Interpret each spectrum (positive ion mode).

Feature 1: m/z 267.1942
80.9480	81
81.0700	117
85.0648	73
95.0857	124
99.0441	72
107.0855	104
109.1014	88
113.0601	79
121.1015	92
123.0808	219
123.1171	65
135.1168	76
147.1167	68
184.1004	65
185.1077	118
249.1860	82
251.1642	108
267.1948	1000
Best ion formula, uncertain: C14H28NaO3+. Another ion of the same compound would help confirm this. (p = 0.69). Observed at 3.7 min.
Peaks: 267.1948: C14H28NaO3+ precursor | 147.1167: C11H15+ | 135.1168: C10H15+ | 123.1171: C9H15+ | 123.0808: C8H11O+ | 121.1015: C9H13+ | 113.0601: C6H9O2+ | 109.1014: C8H13+ | 107.0855: C8H11+ | 99.0441: C5H7O2+ | 95.0857: C7H11+ | 85.0648: C5H9O+ | 81.0700: C6H9+

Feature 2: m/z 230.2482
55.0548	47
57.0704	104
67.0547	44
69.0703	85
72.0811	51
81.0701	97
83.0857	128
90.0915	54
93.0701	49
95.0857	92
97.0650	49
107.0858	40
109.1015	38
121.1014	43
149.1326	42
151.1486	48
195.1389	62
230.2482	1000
Best ion formula, uncertain: C14H32NO+. (p = 0.60). Observed at 3.9 min.
Peaks: 230.2482: C14H32NO+ precursor | 109.1015: C8H13+ | 95.0857: C7H11+ | 90.0915: C4H12NO+ | 83.0857: C6H11+ | 81.0701: C6H9+ | 72.0811: C4H10N+ | 69.0703: C5H9+ | 67.0547: C5H7+ | 57.0704: C4H9+ | 55.0548: C4H7+

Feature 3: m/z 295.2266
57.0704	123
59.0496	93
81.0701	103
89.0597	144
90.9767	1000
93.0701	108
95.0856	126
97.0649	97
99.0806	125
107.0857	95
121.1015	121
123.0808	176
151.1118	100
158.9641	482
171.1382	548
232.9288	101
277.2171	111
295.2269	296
Likely formula C18H30O3 ([M+H]+, ion C18H31O3+). A better scan would help confirm this. (p = 0.74). Observed at 3.7 min.
Peaks: 295.2269: C18H31O3+ precursor | 277.2171: C18H29O2+ | 171.1382: C10H19O2+ | 151.1118: C10H15O+ | 123.0808: C8H11O+ | 121.1015: C9H13+ | 107.0857: C8H11+ | 99.0806: C6H11O+ | 97.0649: C6H9O+ | 95.0856: C7H11+ | 93.0701: C7H9+ | 81.0701: C6H9+ | 59.0496: C3H7O+ | 57.0704: C4H9+

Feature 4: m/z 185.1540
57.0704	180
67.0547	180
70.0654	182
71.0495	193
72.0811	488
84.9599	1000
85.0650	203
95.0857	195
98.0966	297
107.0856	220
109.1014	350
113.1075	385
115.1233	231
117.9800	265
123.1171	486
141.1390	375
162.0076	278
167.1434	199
Losses from the precursor: H2O to 167.1434. By mass alone: 167.1434 C11H19O+, 141.1390 C8H17N2+, 123.1171 C9H15+, 115.1233 C6H15N2+, 113.1075 C6H13N2+, 109.1014 C8H13+, 95.0857 C7H11+, 85.0650 C5H9O+, 71.0495 C4H7O+, 67.0547 C5H7+, 57.0704 C4H9+. Observed at 3.8 min.

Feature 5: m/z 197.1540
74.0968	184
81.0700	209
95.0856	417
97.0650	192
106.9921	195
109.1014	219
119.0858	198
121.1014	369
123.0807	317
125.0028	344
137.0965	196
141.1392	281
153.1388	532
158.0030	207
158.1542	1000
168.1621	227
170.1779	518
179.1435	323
Likely formula C12H20O2 ([M+H]+, ion C12H21O2+). Some main peaks are unassigned, so the spectrum may be mixed. Observed at 3.6 min.

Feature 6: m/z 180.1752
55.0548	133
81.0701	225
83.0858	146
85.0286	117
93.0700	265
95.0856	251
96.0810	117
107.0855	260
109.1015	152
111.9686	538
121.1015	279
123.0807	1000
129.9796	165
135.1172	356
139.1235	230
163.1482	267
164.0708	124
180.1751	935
Ion formula C12H22N+; adduct and structure open. May be an in-source fragment. (p = 0.97). Observed at 3.8 min.
Peaks: 180.1751: C12H22N+ precursor | 163.1482: C12H19+ | 135.1172: C10H15+ | 121.1015: C9H13+ | 109.1015: C8H13+ | 107.0855: C8H11+ | 96.0810: C6H10N+ | 95.0856: C7H11+ | 93.0700: C7H9+ | 83.0858: C6H11+ | 81.0701: C6H9+ | 55.0548: C4H7+

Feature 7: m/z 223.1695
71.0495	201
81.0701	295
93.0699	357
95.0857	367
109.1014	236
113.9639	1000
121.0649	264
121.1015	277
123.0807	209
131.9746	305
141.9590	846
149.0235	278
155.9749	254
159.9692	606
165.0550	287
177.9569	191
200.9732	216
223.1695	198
Ion formula C14H23O2+; adduct and structure open. A better scan would help confirm this. (p = 0.98). Observed at 3.9 min.
Peaks: 223.1695: C14H23O2+ precursor | 123.0807: C8H11O+ | 121.1015: C9H13+ | 121.0649: C8H9O+ | 109.1014: C8H13+ | 95.0857: C7H11+ | 93.0699: C7H9+ | 81.0701: C6H9+ | 71.0495: C4H7O+

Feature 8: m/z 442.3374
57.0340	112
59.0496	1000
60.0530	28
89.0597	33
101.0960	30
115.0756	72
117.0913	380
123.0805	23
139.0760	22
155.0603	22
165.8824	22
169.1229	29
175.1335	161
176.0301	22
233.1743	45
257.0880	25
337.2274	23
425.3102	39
[M+NH4]+ of C21H44O8, probably PPG (7), CC(O)COC(C)COC(C)COC(C)COC(C)COC(C)COC(C)CO. (p = 0.85). Observed at 3.7 min.
Peaks: 233.1743: C12H25O4+ | 175.1335: C9H19O3+ | 117.0913: C6H13O2+ | 115.0756: C6H11O2+ | 59.0496: C3H7O+ | 57.0340: C3H5O+
Chance of each structure for C21H44O8 [M+NH4]+: PPG (7), CC(O)COC(C)COC(C)COC(C)COC(C)COC(C)COC(C)CO (85%) | CC(O)COCC(C)OCC(C)OCC(C)OCC(C)OCC(C)OCC(C)O (3%) | not listed (12%)

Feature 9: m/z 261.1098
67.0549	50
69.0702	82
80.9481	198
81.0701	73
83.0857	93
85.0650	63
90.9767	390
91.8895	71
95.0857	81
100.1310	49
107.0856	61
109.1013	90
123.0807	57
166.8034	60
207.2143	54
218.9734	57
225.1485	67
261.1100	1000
Best ion formula, uncertain: C13H18NaO4+. Another ion of the same compound would help confirm this. Observed at 3.7 min.

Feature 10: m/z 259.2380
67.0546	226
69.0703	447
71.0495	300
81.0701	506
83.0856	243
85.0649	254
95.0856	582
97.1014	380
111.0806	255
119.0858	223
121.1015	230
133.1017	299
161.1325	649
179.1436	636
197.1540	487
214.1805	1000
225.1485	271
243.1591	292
Best ion formula, uncertain: C14H31N2O2+. This spectrum alone may not be enough to confirm it. (p = 0.72). Observed at 3.6 min.
Peaks: 214.1805: C12H24NO2+ | 133.1017: C10H13+ | 121.1015: C9H13+ | 119.0858: C9H11+ | 111.0806: C7H11O+ | 97.1014: C7H13+ | 95.0856: C7H11+ | 85.0649: C5H9O+ | 83.0856: C6H11+ | 81.0701: C6H9+ | 71.0495: C4H7O+ | 69.0703: C5H9+ | 67.0546: C5H7+

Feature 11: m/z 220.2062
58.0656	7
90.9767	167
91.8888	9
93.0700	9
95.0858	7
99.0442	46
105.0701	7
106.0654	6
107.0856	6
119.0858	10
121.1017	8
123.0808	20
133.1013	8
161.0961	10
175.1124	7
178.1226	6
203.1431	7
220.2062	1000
Best ion formula, uncertain: C15H26N+. Observed at 3.9 min.

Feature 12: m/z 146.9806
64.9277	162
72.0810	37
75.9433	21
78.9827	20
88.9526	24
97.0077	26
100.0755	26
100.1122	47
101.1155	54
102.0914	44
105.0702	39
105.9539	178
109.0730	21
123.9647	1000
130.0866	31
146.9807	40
Likely inorganic or metal-containing ion. (p = 0.80). Observed at 3.7 min.

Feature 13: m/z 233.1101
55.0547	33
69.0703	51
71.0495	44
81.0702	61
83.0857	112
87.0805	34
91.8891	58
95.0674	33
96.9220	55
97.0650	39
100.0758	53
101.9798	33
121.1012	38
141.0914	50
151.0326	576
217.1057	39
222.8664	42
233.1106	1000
Likely formula C13H16N2S ([M+H]+, ion C13H17N2S+). A better scan would help confirm this. (p = 0.83). Observed at 3.7 min.
Peaks: 233.1106: C13H17N2S+ precursor | 151.0326: C7H7N2S+ | 121.1012: C9H13+ | 83.0857: C6H11+ | 81.0702: C6H9+ | 69.0703: C5H9+ | 55.0547: C4H7+

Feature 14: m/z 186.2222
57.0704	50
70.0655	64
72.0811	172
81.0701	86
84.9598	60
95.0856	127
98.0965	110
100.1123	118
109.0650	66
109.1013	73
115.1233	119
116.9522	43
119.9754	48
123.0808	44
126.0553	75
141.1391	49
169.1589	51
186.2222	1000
By mass alone: 100.1123 C6H14N+, 72.0811 C4H10N+, 57.0704 C4H9+. Observed at 3.8 min.

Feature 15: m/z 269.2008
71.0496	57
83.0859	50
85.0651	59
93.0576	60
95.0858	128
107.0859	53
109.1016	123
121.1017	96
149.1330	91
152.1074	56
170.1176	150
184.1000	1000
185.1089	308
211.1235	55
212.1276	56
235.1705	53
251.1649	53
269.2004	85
[M+H]+ of C18H24N2; a weak lead is 6PPD, CC(C)CC(C)Nc1ccc(Nc2ccccc2)cc1 or something close to it. Class: Organonitrogen compounds. (p = 0.55). Observed at 3.9 min.
Peaks: 269.2004: C18H25N2+ precursor | 211.1235: C14H15N2+ | 184.1000: C12H12N2+• | 149.1330: C11H17+ | 121.1017: C9H13+ | 109.1016: C8H13+ | 107.0859: C8H11+ | 95.0858: C7H11+ | 83.0859: C6H11+
Chance of each structure for C18H24N2 [M+H]+: 6PPD, CC(C)CC(C)Nc1ccc(Nc2ccccc2)cc1 (34%) | not listed (66%)

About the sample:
Mass spectrometer: Q Exactive
Study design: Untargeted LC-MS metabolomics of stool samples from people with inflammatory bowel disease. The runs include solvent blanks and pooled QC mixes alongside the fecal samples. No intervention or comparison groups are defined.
This injection: run type: blank
Project: IBD Stool Samples Metabolomics
Keywords: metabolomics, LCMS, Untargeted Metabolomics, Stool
